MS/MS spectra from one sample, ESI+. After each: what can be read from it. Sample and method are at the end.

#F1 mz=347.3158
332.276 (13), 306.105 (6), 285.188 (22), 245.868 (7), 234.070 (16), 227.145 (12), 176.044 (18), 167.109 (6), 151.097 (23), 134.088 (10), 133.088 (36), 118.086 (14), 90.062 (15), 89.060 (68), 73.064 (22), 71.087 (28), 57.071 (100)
Tentative composition C20H43O4+. This scan alone may not settle the call. Eluted at 13.0 min.

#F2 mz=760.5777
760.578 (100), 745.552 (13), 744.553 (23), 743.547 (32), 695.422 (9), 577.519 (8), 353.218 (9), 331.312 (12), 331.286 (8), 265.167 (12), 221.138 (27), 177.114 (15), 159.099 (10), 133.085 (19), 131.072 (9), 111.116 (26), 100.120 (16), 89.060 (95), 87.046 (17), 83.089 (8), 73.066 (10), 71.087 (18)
Likely formula C38H78O13 ([M+NH4]+, ion C38H82NO13+). Eluted at 13.0 min.
Possible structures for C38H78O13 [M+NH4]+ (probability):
CCCCCCCCCCCCCCOCCOCCOCCOCCOCCOCCOCCOCCOCCOCCOCCOCCO: 0.18
none of these: 0.82
Peak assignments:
m/z 73.066 C4H9O+
m/z 89.060 C4H9O2+
m/z 111.116 C8H15+
m/z 133.085 C6H13O3+
m/z 177.114 C11H15NO+•
m/z 221.138 C10H21O5+
m/z 265.167 C15H23NO3+•
m/z 577.519 C37H69O4+ (loss of CH13NO9)
m/z 760.578 C38H82NO13+ precursor

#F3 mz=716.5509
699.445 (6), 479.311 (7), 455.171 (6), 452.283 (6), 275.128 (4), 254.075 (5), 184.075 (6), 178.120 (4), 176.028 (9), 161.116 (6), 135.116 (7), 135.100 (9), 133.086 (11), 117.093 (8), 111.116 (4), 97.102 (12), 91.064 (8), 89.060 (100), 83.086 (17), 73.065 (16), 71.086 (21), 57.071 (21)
[M+NH4]+ of C36H74O12; a weak lead is CCCCCCCCCCCCCCOCCOCCOCCOCCOCCOCCOCCOCCOCCOCCOCCO or something close to it. Eluted at 13.0 min.
Possible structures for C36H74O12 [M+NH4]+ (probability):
CCCCCCCCCCCCCCOCCOCCOCCOCCOCCOCCOCCOCCOCCOCCOCCO: 0.20
CCCCCCCCCCCCOCC(CC)OCCOCCOCCOCCOCCOCCOCCOCCOCCOCCO: 0.06
none of these: 0.74
Peak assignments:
m/z 71.086 C5H11+
m/z 73.065 C4H9O+
m/z 83.086 C6H11+
m/z 89.060 C4H9O2+
m/z 97.102 C7H13+
m/z 111.116 C8H15+
m/z 133.086 C6H13O3+
m/z 135.116 C10H15+
m/z 184.075 C12H10NO+
m/z 275.128 C16H19O4+

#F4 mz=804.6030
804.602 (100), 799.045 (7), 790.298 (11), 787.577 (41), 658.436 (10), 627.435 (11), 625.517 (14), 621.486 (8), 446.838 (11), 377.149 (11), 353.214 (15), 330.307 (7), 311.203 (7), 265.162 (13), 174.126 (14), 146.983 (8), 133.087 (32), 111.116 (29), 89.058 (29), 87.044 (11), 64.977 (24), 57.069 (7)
Tentative composition C40H86NO14+. This scan alone may not settle the call. Eluted at 13.0 min.

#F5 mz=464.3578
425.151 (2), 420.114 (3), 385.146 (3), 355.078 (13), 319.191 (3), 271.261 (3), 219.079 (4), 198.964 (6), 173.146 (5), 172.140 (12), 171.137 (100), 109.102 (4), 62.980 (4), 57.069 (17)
Likely Tetraethylene glycol di(2-ethylhexanoate), CCCCC(CC)C(=O)OCCOCCOCCOCCOC(=O)C(CC)CCCC (C24H46O7, [M+NH4]+). This scan alone may not settle the call. Eluted at 13.0 min.
Possible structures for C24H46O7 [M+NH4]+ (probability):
Tetraethylene glycol di(2-ethylhexanoate), CCCCC(CC)C(=O)OCCOCCOCCOCCOC(=O)C(CC)CCCC: 0.85
none of these: 0.15
Peak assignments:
m/z 57.069 C4H9+ from *CCCC
m/z 171.137 C10H19O2+ from *CCOC(=O)C(CC)CCCC

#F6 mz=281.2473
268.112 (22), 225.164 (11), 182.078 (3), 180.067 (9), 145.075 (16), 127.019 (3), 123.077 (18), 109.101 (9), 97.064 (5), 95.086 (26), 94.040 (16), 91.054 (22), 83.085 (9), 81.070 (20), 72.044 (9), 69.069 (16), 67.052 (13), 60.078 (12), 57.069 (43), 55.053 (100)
Likely formula C18H32O2 ([M+H]+, ion C18H33O2+). Eluted at 13.1 min.
Peak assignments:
m/z 55.053 C4H7+
m/z 57.069 C4H9+
m/z 69.069 C5H9+
m/z 81.070 C6H9+
m/z 83.085 C6H11+ (loss of C12H22O2)
m/z 91.054 C7H7+ (loss of C11H26O2)
m/z 95.086 C7H11+ (loss of C11H22O2)
m/z 97.064 C6H9O+ (loss of C12H24O)
m/z 109.101 C8H13+ (loss of C10H20O2)

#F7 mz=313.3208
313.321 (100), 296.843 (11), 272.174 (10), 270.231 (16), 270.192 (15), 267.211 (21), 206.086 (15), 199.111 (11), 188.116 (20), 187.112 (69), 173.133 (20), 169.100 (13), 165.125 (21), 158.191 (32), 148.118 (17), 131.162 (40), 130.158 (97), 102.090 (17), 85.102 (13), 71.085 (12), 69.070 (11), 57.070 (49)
Tentative composition C19H41N2O+. Eluted at 13.1 min.

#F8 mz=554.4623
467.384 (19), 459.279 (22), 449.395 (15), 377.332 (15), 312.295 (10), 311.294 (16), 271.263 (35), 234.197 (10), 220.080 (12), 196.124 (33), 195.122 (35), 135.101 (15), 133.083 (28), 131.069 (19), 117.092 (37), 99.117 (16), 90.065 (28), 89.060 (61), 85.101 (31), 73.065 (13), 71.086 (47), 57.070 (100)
Tentative composition C29H64NO8+. This scan alone may not settle the call. Eluted at 13.2 min.
Possible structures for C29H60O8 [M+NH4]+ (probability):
CCCCCCCCCCCCCCCOCCOCCOCCOCCOCCOCCOCCO: 0.24
none of these: 0.76
Peak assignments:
m/z 57.070 C4H9+
m/z 71.086 C5H11+
m/z 73.065 C4H9O+
m/z 85.101 C6H13+
m/z 99.117 C7H15+
m/z 117.092 C6H13O2+
m/z 135.101 C6H15O3+
m/z 195.122 C8H19O5+
m/z 196.124 C15H16+•
m/z 234.197 C16H26O+•
m/z 271.263 C17H35O2+

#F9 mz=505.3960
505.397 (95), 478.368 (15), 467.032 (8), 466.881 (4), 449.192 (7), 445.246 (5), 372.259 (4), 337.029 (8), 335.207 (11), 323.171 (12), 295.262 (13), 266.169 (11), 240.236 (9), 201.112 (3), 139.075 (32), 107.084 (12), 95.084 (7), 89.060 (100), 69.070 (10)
Low-mass fragments fit 89.060 C4H9O2+, 69.070 C5H9+. Possible markers: 89.060 (polyethylene glycol unit). Eluted at 13.2 min.

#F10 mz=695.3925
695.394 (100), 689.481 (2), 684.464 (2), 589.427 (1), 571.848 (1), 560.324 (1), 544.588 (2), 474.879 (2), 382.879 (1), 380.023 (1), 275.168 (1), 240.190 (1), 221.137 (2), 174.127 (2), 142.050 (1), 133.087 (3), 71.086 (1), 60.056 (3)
Low-mass fragments fit 174.127 C12H16N+, 142.050 C6H8NO3+, 71.086 C5H11+. Eluted at 13.2 min.

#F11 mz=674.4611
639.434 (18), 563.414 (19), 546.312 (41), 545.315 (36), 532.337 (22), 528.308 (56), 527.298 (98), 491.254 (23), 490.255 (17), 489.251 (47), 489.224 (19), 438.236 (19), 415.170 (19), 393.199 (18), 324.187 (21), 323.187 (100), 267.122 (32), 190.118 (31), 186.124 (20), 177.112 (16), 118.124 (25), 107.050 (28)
Composition C39H64NO8+; not identified further. This scan alone may not settle the call. Eluted at 13.3 min.

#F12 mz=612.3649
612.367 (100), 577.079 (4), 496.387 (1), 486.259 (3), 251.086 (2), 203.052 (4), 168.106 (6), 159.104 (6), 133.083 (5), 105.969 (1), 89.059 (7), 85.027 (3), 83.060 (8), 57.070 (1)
Low-mass fragments fit 89.059 C4H9O2+, 83.060 C4H7N2+, 57.070 C4H9+. Possible markers: 89.059 (polyethylene glycol unit). Eluted at 13.3 min.

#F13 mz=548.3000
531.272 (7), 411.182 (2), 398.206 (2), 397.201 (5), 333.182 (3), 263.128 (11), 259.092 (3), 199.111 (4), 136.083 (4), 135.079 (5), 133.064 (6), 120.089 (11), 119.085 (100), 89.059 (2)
Low-mass fragments fit 119.085 C9H11+. Eluted at 13.3 min.

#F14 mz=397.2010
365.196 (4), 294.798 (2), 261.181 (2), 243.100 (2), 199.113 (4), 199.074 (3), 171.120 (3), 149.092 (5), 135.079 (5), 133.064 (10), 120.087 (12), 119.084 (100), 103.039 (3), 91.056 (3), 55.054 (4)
Tentative composition C24H29O5+. This ion alone may not settle the call. Eluted at 13.4 min.
Peak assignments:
m/z 55.054 C4H7+
m/z 119.084 C9H11+
m/z 133.064 C9H9O+

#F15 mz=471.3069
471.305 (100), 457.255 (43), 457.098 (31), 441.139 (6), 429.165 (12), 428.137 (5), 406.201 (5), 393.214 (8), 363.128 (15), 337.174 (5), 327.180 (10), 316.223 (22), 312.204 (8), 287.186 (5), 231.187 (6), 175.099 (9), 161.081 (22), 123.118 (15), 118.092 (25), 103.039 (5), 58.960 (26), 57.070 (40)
Low-mass fragments fit 161.081 C7H13O4+, 103.039 C4H7O3+, 57.070 C4H9+. Eluted at 13.4 min.

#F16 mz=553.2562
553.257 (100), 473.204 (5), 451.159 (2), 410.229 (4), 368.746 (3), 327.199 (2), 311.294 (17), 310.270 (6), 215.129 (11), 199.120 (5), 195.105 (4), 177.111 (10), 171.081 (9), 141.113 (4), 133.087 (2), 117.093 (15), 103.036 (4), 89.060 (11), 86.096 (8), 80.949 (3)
Low-mass fragments fit 89.060 C4H9O2+, 86.096 C5H12N+. Possible markers: 89.060 (polyethylene glycol unit), 86.096 (leucine or isoleucine immonium). Eluted at 13.4 min.

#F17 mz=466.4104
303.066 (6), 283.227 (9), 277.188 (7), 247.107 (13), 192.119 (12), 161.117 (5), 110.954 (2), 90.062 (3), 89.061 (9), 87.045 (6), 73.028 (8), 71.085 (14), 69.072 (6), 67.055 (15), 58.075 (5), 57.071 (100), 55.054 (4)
Tentative composition C25H56NO6+. This scan alone may not settle the call. Eluted at 13.4 min.

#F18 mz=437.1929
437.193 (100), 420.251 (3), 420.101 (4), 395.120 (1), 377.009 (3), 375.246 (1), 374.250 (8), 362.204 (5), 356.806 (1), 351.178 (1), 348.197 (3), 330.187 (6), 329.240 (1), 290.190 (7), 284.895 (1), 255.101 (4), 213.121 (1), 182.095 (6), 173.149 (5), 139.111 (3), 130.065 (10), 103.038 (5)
Tentative composition C24H30NaO6+. This scan alone may not settle the call. Eluted at 13.4 min.

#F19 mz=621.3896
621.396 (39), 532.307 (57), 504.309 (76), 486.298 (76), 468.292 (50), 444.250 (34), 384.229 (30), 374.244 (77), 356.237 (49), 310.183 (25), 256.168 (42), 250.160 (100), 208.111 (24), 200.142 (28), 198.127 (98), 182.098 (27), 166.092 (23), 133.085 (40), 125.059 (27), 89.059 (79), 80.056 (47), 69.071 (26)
Tentative composition C37H53N2O6+. This scan alone may not settle the call. Eluted at 13.5 min.
Peak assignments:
m/z 125.059 C7H9O2+
m/z 198.127 C14H16N+
m/z 208.111 C15H14N+
m/z 250.160 C18H20N+
m/z 356.237 C26H30N+
m/z 374.244 C23H34O4+•
m/z 384.229 C24H32O4+•
m/z 444.250 C26H36O6+•
m/z 486.298 C29H42O6+•
m/z 621.396 C37H53N2O6+ precursor

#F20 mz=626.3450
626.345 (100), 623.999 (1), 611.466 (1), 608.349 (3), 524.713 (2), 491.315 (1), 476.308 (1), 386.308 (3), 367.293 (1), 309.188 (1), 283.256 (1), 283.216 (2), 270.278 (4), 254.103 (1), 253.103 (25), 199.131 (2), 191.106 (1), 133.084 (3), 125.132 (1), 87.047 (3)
Tentative composition C37H49NNaO6+. This ion alone may not settle the call. Eluted at 13.5 min.

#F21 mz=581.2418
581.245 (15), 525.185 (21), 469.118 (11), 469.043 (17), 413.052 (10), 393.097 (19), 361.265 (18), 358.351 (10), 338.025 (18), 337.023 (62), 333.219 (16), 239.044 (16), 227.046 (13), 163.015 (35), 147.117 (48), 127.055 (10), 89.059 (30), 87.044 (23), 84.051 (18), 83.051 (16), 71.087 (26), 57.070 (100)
Low-mass fragments fit 127.055 C10H7+, 87.044 C4H7O2+. Eluted at 13.6 min.

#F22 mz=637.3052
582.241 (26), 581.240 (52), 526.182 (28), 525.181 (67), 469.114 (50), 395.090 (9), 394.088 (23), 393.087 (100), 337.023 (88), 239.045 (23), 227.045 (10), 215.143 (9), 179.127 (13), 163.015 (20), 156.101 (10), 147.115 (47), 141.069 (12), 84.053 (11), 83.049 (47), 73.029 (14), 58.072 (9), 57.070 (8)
Tentative composition C33H51O8P2+. Eluted at 13.7 min.

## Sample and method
Organism or sample type: Tolypocladium inflatum
Mass spectrometer: 6545 Q-TOF LC/MS
Study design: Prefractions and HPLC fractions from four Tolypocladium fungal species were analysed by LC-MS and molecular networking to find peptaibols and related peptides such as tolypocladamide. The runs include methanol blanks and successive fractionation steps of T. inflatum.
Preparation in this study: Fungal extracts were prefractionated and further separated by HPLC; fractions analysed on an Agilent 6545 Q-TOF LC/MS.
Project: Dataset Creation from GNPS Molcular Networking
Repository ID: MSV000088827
